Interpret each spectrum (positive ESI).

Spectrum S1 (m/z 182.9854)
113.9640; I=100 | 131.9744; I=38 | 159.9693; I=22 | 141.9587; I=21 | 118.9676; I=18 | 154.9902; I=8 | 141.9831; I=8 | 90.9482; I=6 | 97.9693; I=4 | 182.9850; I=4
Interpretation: Reads as inorganic or metal-containing ion. Retention 10.0 min.

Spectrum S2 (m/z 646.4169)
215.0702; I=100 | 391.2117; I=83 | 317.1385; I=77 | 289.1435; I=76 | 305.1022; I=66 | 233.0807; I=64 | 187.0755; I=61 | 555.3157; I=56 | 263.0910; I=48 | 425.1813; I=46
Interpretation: Not annotated. Retention 10.3 min.

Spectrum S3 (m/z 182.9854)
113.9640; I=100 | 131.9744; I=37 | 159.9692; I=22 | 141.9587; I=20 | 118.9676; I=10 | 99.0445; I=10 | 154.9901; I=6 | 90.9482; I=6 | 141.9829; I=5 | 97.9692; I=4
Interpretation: Reads as inorganic or metal-containing ion. Retention 9.7 min.

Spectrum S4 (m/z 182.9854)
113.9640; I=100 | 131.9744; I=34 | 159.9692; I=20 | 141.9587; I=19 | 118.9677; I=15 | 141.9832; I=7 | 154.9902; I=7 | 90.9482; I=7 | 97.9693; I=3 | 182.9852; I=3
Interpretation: Reads as inorganic or metal-containing ion. Retention 10.0 min.

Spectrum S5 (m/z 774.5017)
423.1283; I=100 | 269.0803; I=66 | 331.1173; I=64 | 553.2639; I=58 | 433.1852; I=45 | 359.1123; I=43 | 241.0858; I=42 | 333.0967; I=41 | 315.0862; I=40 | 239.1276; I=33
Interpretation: No confident match or formula. Retention 10.6 min.

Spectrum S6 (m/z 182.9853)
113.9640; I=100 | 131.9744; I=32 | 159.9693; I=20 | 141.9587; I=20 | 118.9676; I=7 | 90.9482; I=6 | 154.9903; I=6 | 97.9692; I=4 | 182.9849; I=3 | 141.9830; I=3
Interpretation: Reads as inorganic or metal-containing ion. Retention 9.5 min.

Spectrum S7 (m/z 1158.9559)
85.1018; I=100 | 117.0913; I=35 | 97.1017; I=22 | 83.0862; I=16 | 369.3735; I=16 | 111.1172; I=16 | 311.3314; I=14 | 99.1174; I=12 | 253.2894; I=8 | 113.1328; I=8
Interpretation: Fragments with one fitting formula: 117.0913 C6H13O2+, 113.1328 C8H17+, 111.1172 C8H15+, 99.1174 C7H15+, 97.1017 C7H13+, 85.1018 C6H13+, 83.0862 C6H11+. Retention 11.0 min.

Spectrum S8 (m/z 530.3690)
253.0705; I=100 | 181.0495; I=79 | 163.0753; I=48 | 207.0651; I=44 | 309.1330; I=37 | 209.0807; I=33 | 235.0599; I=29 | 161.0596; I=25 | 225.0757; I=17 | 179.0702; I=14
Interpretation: C28H52NO8+; most likely C28H48O8 as [M+NH4]+. No structure assigned. Retention 10.6 min.
Assigned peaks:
  161.0596: C10H9O2+
  163.0753: C10H11O2+
  179.0702: C10H11O3+
  181.0495: C9H9O4+
  207.0651: C11H11O4+
  209.0807: C11H13O4+
  225.0757: C11H13O5+
  235.0599: C12H11O5+
  253.0705: C12H13O6+

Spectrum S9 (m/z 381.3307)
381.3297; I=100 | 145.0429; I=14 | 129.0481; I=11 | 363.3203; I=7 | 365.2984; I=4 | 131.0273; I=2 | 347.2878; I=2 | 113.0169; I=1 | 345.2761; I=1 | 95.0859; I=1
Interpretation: Precursor loses H2O to 363.3203. Fragments with one fitting formula: 95.0859 C7H11+. Retention 10.2 min.

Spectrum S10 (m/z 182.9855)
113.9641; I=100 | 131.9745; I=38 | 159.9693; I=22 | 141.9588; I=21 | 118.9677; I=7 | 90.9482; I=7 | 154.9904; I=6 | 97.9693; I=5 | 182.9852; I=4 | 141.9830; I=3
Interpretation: Reads as inorganic or metal-containing ion. Retention 9.4 min.

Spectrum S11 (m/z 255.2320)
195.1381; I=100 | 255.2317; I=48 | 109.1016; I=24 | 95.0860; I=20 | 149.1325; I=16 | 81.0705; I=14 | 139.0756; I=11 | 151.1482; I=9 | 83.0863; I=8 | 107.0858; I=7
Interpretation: C16H31O2+; most likely C16H30O2 as [M+H]+. No structure assigned. Retention 9.6 min.

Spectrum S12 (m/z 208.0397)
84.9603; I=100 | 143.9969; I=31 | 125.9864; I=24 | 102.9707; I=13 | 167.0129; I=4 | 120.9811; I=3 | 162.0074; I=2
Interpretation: Reads as calcium adduct ion (CaC7H10N3O2+). Retention 9.4 min.

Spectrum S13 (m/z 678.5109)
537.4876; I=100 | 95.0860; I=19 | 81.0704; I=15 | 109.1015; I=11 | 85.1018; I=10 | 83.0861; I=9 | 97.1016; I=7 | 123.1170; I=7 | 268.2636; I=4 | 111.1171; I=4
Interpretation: Fragments with one fitting formula: 123.1170 C9H15+, 109.1015 C8H13+, 97.1016 C7H13+, 95.0860 C7H11+, 85.1018 C6H13+, 83.0861 C6H11+, 81.0704 C6H9+. Tentative formulas, best first: C43H68NO5+ (score 0.25, explains 100%). Retention 10.3 min.

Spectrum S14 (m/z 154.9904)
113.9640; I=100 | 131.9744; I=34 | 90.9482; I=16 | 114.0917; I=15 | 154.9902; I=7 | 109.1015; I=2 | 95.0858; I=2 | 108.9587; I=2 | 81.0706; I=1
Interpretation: Reads as iron adduct ion (FeC4H7N2O+). Retention 9.4 min.

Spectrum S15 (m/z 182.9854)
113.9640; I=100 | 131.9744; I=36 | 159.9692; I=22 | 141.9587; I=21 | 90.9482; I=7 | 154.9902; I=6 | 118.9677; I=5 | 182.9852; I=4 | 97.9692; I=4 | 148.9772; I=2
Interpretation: Reads as inorganic or metal-containing ion. Retention 9.3 min.

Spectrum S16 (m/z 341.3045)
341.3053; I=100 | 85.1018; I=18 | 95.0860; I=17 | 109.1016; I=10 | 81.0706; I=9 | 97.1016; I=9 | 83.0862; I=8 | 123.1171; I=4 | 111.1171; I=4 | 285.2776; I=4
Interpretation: Tentatively the lipid MG 18:0 (C21H42O4, [M+H-H2O]+). Retention 10.7 min.
Assigned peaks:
  81.0706: C6H9+
  83.0862: C6H11+
  85.1018: C6H13+
  95.0860: C7H11+
  97.1016: C7H13+
  109.1016: C8H13+
  111.1171: C8H15+
  123.1171: C9H15+
  341.3053: C21H41O3+ precursor

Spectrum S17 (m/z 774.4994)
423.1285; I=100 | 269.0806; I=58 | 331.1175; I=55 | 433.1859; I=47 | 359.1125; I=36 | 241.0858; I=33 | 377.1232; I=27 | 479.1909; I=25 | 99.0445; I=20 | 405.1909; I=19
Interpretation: Fragments with one fitting formula: 99.0445 C5H7O2+. Retention 10.5 min.

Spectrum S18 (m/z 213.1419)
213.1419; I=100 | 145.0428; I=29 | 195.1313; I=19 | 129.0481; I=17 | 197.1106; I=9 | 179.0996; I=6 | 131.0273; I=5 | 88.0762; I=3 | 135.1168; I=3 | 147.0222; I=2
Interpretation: Precursor loses H2O to 195.1313. Fragments with one fitting formula: 135.1168 C10H15+. Retention 9.9 min.

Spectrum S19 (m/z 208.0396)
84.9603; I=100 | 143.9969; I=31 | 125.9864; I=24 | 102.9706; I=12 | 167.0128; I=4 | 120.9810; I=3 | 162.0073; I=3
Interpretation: Reads as calcium adduct ion (CaC7H10N3O2+). Retention 9.5 min.

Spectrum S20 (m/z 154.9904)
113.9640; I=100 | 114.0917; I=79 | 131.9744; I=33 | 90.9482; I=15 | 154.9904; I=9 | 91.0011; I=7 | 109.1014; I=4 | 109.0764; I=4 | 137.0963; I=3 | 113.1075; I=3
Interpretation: Reads as iron adduct ion (FeC4H7N2O+). Retention 10.0 min.

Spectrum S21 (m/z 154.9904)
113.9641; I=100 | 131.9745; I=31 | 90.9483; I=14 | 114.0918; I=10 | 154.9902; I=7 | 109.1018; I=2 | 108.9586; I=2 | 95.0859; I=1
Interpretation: Reads as iron adduct ion (FeC4H7N2O+). Retention 9.3 min.

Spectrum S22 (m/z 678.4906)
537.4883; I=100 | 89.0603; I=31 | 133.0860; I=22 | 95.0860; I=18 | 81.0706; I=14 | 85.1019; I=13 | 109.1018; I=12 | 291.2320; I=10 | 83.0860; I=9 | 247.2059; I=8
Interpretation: Fragments with one fitting formula: 133.0860 C6H13O3+, 109.1018 C8H13+, 95.0860 C7H11+, 89.0603 C4H9O2+, 85.1019 C6H13+, 83.0860 C6H11+. Retention 9.7 min.

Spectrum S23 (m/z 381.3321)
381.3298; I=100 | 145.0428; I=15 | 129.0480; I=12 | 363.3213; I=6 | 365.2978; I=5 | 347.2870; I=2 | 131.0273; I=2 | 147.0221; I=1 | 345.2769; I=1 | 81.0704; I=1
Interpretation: Precursor loses H2O to 363.3213. Fragments with one fitting formula: 81.0704 C6H9+. Retention 9.9 min.

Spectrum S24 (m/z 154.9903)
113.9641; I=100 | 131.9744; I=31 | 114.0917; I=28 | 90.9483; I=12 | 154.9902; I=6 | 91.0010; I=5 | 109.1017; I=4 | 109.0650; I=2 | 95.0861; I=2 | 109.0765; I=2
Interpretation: Reads as iron adduct ion (FeC4H7N2O+). Retention 9.7 min.

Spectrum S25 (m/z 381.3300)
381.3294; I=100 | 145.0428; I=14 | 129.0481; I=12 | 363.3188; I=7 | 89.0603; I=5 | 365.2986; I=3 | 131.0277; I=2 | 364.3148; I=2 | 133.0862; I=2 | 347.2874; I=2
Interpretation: Precursor loses H2O to 363.3188. Fragments with one fitting formula: 133.0862 C6H13O3+, 89.0603 C4H9O2+. Retention 9.9 min.

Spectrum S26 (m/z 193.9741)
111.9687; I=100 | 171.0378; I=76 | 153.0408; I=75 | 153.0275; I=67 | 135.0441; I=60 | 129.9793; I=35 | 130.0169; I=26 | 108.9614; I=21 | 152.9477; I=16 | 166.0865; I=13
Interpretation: Not annotated. Retention 9.4 min.

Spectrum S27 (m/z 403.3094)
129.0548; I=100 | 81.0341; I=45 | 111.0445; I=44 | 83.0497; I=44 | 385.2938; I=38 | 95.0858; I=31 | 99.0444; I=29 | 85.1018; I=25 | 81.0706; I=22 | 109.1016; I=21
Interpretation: Fragments with one fitting formula: 129.0548 C6H9O3+, 111.0445 C6H7O2+, 109.1016 C8H13+, 99.0444 C5H7O2+, 95.0858 C7H11+, 85.1018 C6H13+, 83.0497 C5H7O+, 81.0706 C6H9+, 81.0341 C5H5O+. Retention 10.1 min.

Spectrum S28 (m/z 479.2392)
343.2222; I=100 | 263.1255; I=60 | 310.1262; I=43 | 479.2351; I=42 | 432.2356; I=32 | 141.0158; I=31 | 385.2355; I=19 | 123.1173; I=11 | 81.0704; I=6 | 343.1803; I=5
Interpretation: Fragments with one fitting formula: 123.1173 C9H15+, 81.0704 C6H9+. Retention 9.8 min.

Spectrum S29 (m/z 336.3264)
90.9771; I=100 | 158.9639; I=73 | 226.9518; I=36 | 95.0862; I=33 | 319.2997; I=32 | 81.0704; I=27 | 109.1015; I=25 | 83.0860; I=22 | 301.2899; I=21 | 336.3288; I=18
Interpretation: Ion formula C22H42NO+; adduct and structure open. Retention 10.4 min.
Assigned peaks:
  81.0704: C6H9+
  83.0860: C6H11+
  95.0862: C7H11+
  109.1015: C8H13+
  301.2899: C22H37+
  319.2997: C22H39O+
  336.3288: C22H42NO+ precursor

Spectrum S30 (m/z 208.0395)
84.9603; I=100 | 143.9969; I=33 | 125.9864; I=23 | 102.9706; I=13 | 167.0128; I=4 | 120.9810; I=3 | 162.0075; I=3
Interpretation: Reads as calcium adduct ion (CaC7H10N3O2+). Retention 9.3 min.

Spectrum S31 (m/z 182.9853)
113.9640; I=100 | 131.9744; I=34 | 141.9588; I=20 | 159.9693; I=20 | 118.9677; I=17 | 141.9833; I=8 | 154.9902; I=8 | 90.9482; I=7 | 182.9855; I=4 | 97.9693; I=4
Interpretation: Reads as inorganic or metal-containing ion. Retention 10.1 min.

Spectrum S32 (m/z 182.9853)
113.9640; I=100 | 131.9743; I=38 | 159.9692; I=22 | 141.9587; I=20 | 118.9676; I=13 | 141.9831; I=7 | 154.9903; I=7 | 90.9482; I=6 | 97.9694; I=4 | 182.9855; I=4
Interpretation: Reads as inorganic or metal-containing ion. Retention 9.9 min.

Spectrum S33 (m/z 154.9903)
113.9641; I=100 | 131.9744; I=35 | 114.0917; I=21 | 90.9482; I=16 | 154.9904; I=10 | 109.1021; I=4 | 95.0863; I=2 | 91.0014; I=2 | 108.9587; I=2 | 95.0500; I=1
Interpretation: Reads as iron adduct ion (FeC4H7N2O+). Retention 9.5 min.

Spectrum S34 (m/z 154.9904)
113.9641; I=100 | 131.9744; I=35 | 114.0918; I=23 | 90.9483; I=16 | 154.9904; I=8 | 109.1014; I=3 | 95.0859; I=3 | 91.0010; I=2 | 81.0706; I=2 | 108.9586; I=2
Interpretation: Reads as iron adduct ion (FeC4H7N2O+). Retention 9.6 min.

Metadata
Source: Mus musculus
Instrument: Q Exactive
Study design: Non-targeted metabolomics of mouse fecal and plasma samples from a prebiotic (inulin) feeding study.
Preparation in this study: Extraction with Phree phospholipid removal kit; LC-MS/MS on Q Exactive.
Treatment: inulin prebiotic
Extract: Phree phospholipid removal kit
Study: Plasma and Fecal Samples
